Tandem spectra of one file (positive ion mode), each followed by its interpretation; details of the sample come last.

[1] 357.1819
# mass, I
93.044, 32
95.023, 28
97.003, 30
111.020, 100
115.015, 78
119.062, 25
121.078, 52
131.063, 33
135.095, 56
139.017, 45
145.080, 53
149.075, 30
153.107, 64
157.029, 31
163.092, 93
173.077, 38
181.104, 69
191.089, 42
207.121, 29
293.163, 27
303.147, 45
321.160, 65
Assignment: Neutral losses: 2 H2O to 321.160. RT 3.1 min.

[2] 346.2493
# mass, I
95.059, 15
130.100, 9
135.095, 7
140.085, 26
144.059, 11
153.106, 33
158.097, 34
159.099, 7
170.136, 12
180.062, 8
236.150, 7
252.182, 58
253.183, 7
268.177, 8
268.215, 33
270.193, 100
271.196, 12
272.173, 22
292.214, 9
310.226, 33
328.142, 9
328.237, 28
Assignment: By mass alone: 158.097 C11H12N+. RT 3.1 min.

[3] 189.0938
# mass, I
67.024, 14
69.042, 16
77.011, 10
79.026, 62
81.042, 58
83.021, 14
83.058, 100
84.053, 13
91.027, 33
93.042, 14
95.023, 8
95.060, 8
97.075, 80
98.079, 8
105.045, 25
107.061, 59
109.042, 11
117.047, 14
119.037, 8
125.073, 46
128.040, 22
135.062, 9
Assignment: No annotation. RT 3.1 min.

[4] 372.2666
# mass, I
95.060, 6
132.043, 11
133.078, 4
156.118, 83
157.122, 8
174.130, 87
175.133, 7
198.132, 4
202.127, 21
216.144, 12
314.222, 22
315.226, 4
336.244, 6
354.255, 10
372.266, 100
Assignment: Neutral losses: H2O to 354.255. By mass alone: 95.060 C5H7N2+. RT 3.1 min.

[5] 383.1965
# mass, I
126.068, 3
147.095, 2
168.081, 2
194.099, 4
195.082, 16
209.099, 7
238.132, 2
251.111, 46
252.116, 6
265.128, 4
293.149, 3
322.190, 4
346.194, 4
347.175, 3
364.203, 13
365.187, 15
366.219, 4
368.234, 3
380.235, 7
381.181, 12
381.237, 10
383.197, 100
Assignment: Ion formula probably C22H27N2O4+. This scan alone may not settle the call. RT 3.1 min.

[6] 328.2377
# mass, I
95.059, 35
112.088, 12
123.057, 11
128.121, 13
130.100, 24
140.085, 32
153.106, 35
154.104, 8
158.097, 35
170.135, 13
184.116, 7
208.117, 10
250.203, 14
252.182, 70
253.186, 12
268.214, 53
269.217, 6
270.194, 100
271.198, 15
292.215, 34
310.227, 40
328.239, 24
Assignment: Neutral losses: H2O to 310.227, 2 H2O to 292.215. RT 3.2 min.

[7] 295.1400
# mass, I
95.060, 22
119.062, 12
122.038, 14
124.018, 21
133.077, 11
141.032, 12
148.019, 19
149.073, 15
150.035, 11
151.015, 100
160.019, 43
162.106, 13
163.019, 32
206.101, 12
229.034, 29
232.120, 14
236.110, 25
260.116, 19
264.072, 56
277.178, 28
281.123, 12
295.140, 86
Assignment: By mass alone: 95.060 C5H7N2+. RT 3.2 min.

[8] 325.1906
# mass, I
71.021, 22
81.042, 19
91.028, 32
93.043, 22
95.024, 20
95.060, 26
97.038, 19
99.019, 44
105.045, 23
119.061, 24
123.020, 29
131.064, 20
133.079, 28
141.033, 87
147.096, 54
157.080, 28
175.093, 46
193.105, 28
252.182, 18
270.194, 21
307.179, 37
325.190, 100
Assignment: Neutral losses: H2O to 307.179. By mass alone: 105.045 C6H5N2+, 99.019 C3H3N2O2+, 95.060 C5H7N2+, 95.024 C4H3N2O+. RT 3.2 min.

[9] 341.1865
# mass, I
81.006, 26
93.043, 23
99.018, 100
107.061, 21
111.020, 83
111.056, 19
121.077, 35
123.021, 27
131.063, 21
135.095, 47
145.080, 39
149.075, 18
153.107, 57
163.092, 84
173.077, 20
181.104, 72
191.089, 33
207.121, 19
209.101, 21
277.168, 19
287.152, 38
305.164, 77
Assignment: Ion formula probably C20H25N2O3+. RT 3.3 min.

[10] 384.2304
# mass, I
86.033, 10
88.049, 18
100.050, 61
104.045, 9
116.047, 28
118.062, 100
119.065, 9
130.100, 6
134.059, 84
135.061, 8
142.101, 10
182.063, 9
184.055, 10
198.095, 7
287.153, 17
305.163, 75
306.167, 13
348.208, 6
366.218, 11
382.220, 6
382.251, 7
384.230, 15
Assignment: Neutral losses: H2O to 366.218. By mass alone: 100.050 C3H6N3O+. RT 3.4 min.

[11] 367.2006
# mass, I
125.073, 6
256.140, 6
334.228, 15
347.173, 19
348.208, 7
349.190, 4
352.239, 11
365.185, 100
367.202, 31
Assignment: Ion formula probably C22H27N2O3+. This scan alone may not settle the call. RT 3.5 min.

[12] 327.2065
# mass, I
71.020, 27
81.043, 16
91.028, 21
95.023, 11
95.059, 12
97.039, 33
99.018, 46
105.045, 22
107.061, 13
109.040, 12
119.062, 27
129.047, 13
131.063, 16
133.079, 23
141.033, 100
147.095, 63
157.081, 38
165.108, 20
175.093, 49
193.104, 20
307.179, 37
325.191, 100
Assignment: By mass alone: 109.040 C5H5N2O+, 105.045 C6H5N2+, 99.018 C3H3N2O2+, 95.023 C4H3N2O+. RT 3.5 min.

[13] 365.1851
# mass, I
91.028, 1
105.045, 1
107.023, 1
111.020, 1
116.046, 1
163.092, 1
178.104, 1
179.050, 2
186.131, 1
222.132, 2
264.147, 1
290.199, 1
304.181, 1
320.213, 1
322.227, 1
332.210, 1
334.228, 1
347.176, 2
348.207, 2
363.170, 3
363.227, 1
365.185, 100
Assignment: Ion formula probably C22H25N2O3+. This scan alone may not settle the call. RT 3.5 min.

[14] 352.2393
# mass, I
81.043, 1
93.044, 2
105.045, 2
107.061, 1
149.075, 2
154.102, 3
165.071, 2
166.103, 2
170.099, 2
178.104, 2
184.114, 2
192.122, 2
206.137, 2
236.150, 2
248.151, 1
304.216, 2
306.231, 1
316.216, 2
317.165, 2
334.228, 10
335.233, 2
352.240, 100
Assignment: Neutral losses: H2O to 334.228. Candidate ion formulas, none certain: C22H30N3O+, score 0.71. If right, neutral C22H29N3O, [M+H]+. Under C22H30N3O+: main product ions: 334.228 C22H28N3+, 107.061 C6H7N2+, 105.045 C6H5N2+. RT 3.5 min.

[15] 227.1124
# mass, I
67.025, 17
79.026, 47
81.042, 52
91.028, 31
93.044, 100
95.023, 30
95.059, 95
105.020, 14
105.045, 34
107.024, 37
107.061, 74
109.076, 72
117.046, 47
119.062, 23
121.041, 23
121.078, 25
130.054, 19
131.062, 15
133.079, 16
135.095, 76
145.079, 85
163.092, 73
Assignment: By mass alone: 109.076 C6H9N2+, 107.061 C6H7N2+, 105.045 C6H5N2+, 95.023 C4H3N2O+, 91.028 C5H3N2+. RT 3.5 min.

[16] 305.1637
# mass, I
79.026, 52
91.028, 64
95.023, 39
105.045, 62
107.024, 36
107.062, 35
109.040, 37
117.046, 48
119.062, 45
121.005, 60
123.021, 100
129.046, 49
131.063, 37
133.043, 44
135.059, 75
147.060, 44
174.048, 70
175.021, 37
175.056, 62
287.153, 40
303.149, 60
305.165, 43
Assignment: Neutral losses: H2O to 287.153. By mass alone: 109.040 C5H5N2O+, 105.045 C6H5N2+. RT 3.6 min.

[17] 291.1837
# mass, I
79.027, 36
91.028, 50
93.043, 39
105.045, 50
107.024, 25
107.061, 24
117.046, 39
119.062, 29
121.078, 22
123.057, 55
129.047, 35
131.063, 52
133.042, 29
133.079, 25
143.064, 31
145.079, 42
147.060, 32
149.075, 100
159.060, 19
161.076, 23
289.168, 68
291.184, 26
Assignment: By mass alone: 107.061 C6H7N2+, 105.045 C6H5N2+. RT 3.7 min.

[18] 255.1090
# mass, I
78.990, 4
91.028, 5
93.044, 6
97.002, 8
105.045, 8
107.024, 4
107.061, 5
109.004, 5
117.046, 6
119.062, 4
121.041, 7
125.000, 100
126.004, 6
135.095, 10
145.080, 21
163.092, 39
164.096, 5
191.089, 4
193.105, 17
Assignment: Ion formula probably C10H15N4O4+. Some main peaks are unassigned, so the spectrum may be mixed. RT 3.7 min.

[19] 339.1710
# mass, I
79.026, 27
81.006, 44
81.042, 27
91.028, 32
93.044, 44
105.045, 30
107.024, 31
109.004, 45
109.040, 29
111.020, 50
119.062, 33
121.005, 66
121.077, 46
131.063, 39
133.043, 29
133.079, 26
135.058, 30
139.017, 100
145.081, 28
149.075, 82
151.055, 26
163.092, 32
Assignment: Ion formula probably C20H23N2O3+. RT 3.7 min.

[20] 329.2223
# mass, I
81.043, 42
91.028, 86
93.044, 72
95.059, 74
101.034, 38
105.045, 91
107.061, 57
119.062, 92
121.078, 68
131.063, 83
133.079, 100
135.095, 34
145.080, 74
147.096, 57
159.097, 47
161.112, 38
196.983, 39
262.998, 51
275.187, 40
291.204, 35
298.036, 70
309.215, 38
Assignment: Neutral losses: HF to 309.215. By mass alone: 107.061 C6H7N2+, 105.045 C6H5N2+, 101.034 C3H5N2O2+. RT 3.7 min.

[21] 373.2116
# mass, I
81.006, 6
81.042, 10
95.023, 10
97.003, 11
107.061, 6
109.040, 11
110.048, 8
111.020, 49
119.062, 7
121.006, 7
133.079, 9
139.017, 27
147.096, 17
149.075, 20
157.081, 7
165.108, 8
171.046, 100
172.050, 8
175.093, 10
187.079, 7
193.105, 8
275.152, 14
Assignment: By mass alone: 109.040 C5H5N2O+, 107.061 C6H7N2+. RT 3.8 min.

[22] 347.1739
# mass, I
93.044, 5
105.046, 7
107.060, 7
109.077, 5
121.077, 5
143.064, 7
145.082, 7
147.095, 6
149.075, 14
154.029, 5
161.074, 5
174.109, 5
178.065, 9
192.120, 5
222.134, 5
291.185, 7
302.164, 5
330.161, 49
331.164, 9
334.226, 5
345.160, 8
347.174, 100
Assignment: By mass alone: 109.077 C6H9N2+, 107.060 C6H7N2+. RT 3.8 min.

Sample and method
Species: Cantharellus cascadensis
Instrument: impact HD
Sample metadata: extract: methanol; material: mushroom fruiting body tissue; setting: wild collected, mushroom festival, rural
Project: Mount Pisgah Mushrooms 2019 Samples
Tags: Mushrooms, Mount Pisgah
